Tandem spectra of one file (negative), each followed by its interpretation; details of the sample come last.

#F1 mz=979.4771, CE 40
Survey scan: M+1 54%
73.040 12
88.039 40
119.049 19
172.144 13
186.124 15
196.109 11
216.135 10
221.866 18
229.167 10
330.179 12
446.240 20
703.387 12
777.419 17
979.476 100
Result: No formula scored well. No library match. tR 5.2 min.

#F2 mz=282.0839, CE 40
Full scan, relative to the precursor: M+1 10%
88.969 4
108.020 7 C4H2N3O-
118.989 8
133.015 21
150.041 100 C5H4N5O-
164.930 13
175.016 10
176.020 15
182.942 6
235.946 5
244.994 5
253.954 8
282.083 50 precursor
Result: Tentatively Guanosine, Nc1nc2c(ncn2C2OC(CO)C(O)C2O)c(=O)[nH]1 or a related isomer (C10H13N5O5, [M-H]-). Class: Purine nucleosides. tR 5.2 min.
Structure candidates for C10H13N5O5 [M-H]-, most likely first: Guanosine, Nc1nc2c(ncn2C2OC(CO)C(O)C2O)c(=O)[nH]1 10% | Crotonoside, Nc1nc(O)nc2c1ncn2C1OC(CO)C(O)C1O 4% | Nc1nc2c(ncn2CC2OC(O)C(O)C2O)c(=O)[nH]1 3% | none of these 83%

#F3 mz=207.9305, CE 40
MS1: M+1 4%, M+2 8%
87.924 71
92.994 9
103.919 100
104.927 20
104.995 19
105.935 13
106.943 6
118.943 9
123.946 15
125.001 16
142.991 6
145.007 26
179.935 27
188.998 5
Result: Reads as inorganic or metal-containing ion. tR 5.2 min.

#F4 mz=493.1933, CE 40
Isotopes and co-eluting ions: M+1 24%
71.012 20
78.958 31
96.008 100 C4H2NO2-
110.024 12 C5H4NO2-
111.018 21
115.003 19 C4H3O4-
115.087 14 C5H11N2O-
132.029 16 C4H6NO4-
168.029 20 C7H6NO4-
170.092 16 C7H12N3O2-
260.057 16
262.155 33 C14H20N3O2-
417.653 14
475.182 72 C22H27N4O8- (H2O lost)
Result: Best ion formula, uncertain: C22H29N4O9-. tR 5.2 min.

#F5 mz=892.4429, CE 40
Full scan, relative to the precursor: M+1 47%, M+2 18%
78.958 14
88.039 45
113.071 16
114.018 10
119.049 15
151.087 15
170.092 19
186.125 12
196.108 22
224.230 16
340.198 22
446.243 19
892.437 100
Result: No formula scored well. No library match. tR 5.2 min.

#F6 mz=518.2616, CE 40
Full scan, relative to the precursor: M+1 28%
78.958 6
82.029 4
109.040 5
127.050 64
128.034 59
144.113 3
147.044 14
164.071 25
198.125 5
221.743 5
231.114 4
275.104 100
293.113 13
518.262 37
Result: No formula scored well. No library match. tR 5.2 min.

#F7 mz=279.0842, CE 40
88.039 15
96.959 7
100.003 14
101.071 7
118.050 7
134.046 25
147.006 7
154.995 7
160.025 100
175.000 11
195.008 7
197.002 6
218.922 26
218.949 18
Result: Ranked ion formulas (unconfirmed): C10H19N2O3S2- 0.19. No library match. The spectrum may be mixed. tR 5.2 min.

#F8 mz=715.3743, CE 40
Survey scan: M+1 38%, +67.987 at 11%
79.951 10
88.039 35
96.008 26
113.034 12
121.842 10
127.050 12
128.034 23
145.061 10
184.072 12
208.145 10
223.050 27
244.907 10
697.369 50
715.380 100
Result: No formula scored well. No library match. tR 5.2 min.

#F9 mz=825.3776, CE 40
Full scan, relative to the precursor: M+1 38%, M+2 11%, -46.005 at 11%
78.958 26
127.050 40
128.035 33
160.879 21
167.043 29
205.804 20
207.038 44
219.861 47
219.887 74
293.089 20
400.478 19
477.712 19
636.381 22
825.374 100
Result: No formula scored well. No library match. tR 5.2 min.

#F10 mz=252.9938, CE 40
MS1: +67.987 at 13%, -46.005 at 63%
92.994 97 C3F3-
96.959 43
104.995 52 C4F3-
116.927 100
120.989 55 C4F3O-
125.001 49
128.994 25
145.007 44 C4H2F5-
148.984 54 C5F3O2-
164.998 25
168.991 64 C5HF4O2- (CH2F2O2 lost)
188.997 57 C5H2F5O2- (CHFO2 lost)
232.985 38
252.992 90 precursor
Result: Composition C6H3F6O4-; not identified further. tR 5.2 min.

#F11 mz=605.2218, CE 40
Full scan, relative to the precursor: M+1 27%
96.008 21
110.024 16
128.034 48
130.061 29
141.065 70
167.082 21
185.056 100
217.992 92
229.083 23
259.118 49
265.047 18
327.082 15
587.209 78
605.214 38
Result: Precursor loses H2O to 587.209. No formula scored well. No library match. tR 5.2 min.

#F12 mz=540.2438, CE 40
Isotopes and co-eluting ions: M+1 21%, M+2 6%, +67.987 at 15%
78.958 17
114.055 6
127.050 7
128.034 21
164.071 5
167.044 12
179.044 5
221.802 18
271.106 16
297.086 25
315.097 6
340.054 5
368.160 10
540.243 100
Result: No formula scored well. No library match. tR 5.2 min.

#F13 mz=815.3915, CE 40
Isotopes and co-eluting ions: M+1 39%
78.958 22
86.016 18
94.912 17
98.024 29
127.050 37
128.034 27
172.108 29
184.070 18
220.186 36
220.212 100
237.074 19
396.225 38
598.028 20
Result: No formula scored well. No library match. tR 5.2 min.

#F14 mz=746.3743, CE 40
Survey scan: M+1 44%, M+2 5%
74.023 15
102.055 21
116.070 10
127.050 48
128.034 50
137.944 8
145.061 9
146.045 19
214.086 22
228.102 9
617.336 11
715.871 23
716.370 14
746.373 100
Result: No formula scored well. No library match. tR 5.3 min.

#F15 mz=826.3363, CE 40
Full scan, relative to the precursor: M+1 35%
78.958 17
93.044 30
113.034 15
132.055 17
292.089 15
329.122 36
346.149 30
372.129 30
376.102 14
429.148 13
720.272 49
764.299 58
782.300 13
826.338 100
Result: No formula scored well. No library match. tR 5.3 min.

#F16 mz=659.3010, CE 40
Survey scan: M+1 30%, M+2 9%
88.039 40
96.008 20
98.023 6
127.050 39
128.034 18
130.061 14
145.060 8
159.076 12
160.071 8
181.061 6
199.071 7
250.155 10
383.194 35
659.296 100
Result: No formula scored well. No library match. tR 5.3 min.

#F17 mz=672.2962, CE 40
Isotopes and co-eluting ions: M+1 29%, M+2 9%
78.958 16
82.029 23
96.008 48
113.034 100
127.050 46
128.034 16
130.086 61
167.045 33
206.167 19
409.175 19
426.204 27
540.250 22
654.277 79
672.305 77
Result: Precursor loses C5H8O4 to 540.250. No formula scored well. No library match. tR 5.3 min.

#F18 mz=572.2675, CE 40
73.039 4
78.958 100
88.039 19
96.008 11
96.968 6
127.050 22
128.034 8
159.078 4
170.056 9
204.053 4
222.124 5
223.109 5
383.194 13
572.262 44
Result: No formula scored well. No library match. The spectrum may be mixed. tR 5.3 min.

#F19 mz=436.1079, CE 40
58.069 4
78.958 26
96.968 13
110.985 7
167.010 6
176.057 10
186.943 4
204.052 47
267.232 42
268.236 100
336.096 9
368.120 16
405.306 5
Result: Best ion formula, uncertain: C15H19N5NaO9-. Another ion of the same compound would help confirm this. Some main peaks are unassigned, so the spectrum may be mixed. The spectrum may be mixed. tR 5.3 min.

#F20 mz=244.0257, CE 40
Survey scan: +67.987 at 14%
98.024 23 C4H4NO2-
99.009 8 C4H3O3-
128.034 19 C5H6NO3-
128.995 9
158.863 7
175.959 8
176.038 100 C6H10NO3S- (CHNaO2 lost)
218.120 45
218.147 36
Result: [M-H+HCOONa]- of C6H11NO3S; best candidate, uncertain: N-formyl-l-methionine, CSCCC(NC=O)C(=O)O. Another ion of the same compound would help confirm this. tR 5.3 min.

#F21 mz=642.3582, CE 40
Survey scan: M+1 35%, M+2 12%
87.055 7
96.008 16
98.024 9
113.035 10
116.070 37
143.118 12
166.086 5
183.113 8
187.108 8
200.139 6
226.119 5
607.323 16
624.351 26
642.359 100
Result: No formula scored well. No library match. tR 5.3 min.

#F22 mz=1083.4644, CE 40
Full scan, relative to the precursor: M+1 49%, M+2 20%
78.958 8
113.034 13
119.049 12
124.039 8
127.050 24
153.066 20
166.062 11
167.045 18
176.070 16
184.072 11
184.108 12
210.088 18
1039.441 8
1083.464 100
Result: No formula scored well. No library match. tR 5.3 min.

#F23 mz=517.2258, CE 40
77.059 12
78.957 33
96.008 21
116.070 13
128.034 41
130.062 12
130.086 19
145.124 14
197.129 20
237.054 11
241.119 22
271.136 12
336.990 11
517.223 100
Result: No formula scored well. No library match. tR 5.3 min.

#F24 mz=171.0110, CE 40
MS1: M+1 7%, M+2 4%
68.994 1
79.956 12
92.994 4
102.999 1
104.994 4
107.049 11 C7H7O- (O2S lost)
120.989 2
127.075 1
130.994 1
142.991 6
151.000 1
171.011 100 precursor
Result: [M-H]- of C7H8O3S; best candidate, uncertain: p-Toluenesulfonic acid, Cc1ccc(S(=O)(=O)O)cc1. Class: Benzene and substituted derivatives. tR 5.3 min.
Structure candidates for C7H8O3S [M-H]-, most likely first: p-Toluenesulfonic acid, Cc1ccc(S(=O)(=O)O)cc1 68% | 2-Methylbenzenesulfonic acid, Cc1ccccc1S(=O)(=O)O 15% | 3-methylbenzenesulfonic acid, Cc1cccc(S(=O)(=O)O)c1 7% | cyclohepta-1,3,6-triene-1-sulfonic acid, O=S(=O)(O)C1=CC=CCC=C1 3% | none of these 7%

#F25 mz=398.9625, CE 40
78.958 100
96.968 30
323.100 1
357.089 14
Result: Reads as inorganic or metal-containing ion. The spectrum may be mixed. tR 5.3 min.

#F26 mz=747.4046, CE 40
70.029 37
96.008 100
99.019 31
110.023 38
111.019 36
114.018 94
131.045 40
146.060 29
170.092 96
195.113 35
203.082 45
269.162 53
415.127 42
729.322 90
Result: No formula scored well. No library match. The spectrum may be mixed. tR 5.3 min.

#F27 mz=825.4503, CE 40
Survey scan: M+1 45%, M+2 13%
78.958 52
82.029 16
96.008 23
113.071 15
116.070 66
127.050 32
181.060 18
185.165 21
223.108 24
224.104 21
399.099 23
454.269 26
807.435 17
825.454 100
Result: Precursor loses H2O to 807.435. No formula scored well. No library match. tR 5.3 min.

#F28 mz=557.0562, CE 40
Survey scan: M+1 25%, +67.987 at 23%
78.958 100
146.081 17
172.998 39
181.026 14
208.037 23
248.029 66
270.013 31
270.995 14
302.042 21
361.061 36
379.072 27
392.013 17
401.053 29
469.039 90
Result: No formula scored well. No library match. tR 5.3 min.

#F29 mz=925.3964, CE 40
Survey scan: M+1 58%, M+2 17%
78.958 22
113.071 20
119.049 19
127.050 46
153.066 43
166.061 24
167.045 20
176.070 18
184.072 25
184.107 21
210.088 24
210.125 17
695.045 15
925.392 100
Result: No formula scored well. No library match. tR 5.3 min.

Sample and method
Species: Edwardsiella tarda
Acquired on: Agilent 6470A
Run details: medium: M9 minimal medium; material: Bacterial cells; treatment: control (no arginine); strain: ATCC 15947; time: 5 h; chromatography: Normal phase; Agilent ZORBAX Eclipse Plus C18 (100 x 2.1 mm, 3.5 µm)
Project: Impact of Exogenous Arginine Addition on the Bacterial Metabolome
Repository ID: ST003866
